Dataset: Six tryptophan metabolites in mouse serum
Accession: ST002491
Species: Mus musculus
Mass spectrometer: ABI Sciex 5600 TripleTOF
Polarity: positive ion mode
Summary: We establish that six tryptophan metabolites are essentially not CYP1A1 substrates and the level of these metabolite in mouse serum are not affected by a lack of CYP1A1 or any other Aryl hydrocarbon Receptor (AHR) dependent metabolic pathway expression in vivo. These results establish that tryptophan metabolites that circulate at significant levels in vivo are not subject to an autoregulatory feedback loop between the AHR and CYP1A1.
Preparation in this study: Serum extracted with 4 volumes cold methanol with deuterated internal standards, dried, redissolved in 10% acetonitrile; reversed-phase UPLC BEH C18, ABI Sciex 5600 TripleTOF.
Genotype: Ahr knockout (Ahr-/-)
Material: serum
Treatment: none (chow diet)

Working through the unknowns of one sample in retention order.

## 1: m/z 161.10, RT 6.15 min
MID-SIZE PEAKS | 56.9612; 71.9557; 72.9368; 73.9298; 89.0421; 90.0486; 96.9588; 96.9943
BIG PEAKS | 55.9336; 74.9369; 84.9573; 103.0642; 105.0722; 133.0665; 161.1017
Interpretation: Reads as inorganic or metal-containing ion. A better scan would help confirm this.

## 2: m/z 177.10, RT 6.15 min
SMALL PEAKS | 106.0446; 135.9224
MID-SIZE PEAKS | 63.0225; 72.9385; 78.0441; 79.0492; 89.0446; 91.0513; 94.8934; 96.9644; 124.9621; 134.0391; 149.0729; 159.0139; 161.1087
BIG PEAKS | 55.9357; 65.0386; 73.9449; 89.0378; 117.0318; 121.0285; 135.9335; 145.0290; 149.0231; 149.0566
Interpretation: Reads as inorganic or metal-containing ion. A better scan would help confirm this.

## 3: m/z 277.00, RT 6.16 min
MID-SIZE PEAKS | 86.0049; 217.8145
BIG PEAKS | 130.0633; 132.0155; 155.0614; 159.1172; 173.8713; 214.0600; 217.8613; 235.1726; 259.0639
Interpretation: Reads as inorganic or metal-containing ion. A better scan would help confirm this.

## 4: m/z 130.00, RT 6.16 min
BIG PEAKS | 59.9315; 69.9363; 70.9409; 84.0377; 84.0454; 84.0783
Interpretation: Reads as inorganic or metal-containing ion. A better scan would help confirm this.

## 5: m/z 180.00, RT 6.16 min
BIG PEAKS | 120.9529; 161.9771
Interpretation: Reads as inorganic or metal-containing ion. A better scan would help confirm this.

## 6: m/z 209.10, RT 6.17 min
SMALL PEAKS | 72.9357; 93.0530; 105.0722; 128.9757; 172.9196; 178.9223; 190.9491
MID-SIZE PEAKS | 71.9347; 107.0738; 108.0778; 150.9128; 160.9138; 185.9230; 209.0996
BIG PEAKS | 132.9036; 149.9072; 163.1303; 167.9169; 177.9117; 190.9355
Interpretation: Reads as inorganic or metal-containing ion.

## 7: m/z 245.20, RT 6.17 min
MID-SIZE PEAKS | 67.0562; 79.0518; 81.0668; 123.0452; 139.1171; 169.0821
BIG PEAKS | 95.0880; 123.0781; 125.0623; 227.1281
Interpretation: Reads as inorganic or metal-containing ion. A better scan would help confirm this.

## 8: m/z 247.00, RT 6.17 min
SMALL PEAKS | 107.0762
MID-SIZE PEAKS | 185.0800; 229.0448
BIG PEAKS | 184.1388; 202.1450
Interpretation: Reads as inorganic or metal-containing ion. A better scan would help confirm this.

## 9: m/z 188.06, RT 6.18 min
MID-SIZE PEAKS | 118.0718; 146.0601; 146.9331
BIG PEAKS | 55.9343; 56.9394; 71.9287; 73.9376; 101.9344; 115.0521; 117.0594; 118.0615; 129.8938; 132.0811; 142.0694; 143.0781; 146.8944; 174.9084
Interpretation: Reads as inorganic or metal-containing ion. A better scan would help confirm this.

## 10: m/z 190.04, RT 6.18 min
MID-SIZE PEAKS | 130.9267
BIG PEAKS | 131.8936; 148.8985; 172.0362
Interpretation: Reads as inorganic or metal-containing ion. A better scan would help confirm this.

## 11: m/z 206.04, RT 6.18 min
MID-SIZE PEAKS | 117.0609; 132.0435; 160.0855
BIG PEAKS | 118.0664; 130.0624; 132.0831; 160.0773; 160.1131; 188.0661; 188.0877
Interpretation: Reads as siloxane background ion. A better scan would help confirm this.

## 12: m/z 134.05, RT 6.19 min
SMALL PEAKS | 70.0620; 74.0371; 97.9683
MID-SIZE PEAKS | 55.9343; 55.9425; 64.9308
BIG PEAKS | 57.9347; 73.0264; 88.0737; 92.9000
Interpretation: Reads as inorganic or metal-containing ion. A better scan would help confirm this.

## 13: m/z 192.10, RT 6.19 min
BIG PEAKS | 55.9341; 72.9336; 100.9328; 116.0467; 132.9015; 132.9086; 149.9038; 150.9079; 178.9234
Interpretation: Reads as inorganic or metal-containing ion. A better scan would help confirm this. The spectrum may be mixed.

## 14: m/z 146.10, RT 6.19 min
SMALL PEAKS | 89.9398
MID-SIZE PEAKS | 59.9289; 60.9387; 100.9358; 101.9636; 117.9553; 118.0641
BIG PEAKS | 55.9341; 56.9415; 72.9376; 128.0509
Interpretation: Reads as inorganic or metal-containing ion.

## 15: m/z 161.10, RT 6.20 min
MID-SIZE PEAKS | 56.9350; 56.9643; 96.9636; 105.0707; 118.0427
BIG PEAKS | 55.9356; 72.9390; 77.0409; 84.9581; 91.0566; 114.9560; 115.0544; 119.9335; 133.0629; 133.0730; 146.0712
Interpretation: Reads as inorganic or metal-containing ion. A better scan would help confirm this.
